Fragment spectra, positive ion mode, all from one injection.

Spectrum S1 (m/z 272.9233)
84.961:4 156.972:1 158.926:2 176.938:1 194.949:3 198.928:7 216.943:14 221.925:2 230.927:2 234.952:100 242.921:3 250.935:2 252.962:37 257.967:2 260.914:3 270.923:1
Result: Reads as inorganic or metal-containing ion. Estimated probability 0.80. Retention 52 s.

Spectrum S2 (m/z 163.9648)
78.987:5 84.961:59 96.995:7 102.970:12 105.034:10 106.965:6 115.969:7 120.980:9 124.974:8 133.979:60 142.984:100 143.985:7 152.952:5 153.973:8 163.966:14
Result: Reads as inorganic or metal-containing ion. Estimated probability 0.80. Retention 84 s.

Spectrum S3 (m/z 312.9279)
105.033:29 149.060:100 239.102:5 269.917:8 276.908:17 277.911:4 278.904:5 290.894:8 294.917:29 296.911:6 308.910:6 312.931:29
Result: Mass differences fit H2O to 294.917, 2 H2O to 276.908. Retention 85 s.

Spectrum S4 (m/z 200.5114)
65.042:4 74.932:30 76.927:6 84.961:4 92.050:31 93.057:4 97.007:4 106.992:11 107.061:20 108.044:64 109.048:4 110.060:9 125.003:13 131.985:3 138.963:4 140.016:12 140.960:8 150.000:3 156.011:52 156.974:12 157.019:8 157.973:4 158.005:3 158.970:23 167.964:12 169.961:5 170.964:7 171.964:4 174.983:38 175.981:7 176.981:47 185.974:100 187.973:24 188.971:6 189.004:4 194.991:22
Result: Reads as inorganic or metal-containing ion. Estimated probability 0.80. Retention 181 s.

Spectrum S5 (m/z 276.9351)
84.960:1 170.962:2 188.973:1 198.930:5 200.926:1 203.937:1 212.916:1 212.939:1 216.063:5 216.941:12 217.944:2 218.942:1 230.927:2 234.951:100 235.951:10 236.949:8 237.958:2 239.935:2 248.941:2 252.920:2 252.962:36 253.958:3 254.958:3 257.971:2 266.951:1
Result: Reads as inorganic or metal-containing ion. Estimated probability 0.80. Retention 188 s.

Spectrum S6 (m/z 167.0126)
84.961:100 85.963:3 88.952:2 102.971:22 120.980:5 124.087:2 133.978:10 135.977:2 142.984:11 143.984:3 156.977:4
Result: Reads as inorganic or metal-containing ion. Estimated probability 0.80. Retention 212 s.

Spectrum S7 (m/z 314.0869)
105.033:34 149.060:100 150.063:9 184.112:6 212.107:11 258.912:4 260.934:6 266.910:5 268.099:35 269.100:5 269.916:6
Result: Candidate ion formulas, none certain: C14H20NO3S2+ (65% of fragment height); C17H16NO3S+ (65% of fragment height). Retention 302 s.

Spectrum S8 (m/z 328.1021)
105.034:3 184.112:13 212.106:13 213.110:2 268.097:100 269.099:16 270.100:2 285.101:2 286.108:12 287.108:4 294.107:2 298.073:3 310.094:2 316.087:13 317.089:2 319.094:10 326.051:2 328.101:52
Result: Candidate ion formulas, none certain: C14H18NO8+ (62% of fragment height). If right, neutral C14H17NO8, [M+H]+. Retention 307 s.

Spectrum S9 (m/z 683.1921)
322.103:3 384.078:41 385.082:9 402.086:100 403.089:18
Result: Candidate ion formulas, none certain: C29H35N2O17+ (100% of fragment height). Retention 312 s.

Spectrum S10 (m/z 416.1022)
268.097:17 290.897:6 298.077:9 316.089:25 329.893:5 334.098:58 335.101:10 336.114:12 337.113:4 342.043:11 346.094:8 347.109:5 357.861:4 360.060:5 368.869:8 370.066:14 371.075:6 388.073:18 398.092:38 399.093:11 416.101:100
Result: Mass differences fit H2O to 398.092, C2H4 to 388.073. Candidate ion formulas, none certain: C23H15FN3O4+ (81% of fragment height); C20H16F2N3O5+ (81% of fragment height). Retention 336 s.

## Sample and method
Organism: Homo sapiens
Instrument: impact
Preparation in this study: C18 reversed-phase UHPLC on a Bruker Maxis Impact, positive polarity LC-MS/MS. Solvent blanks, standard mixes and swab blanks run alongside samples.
This injection: run type: standard; method: C18 RP-UHPLC, positive mode, Bruker Maxis Impact
Study: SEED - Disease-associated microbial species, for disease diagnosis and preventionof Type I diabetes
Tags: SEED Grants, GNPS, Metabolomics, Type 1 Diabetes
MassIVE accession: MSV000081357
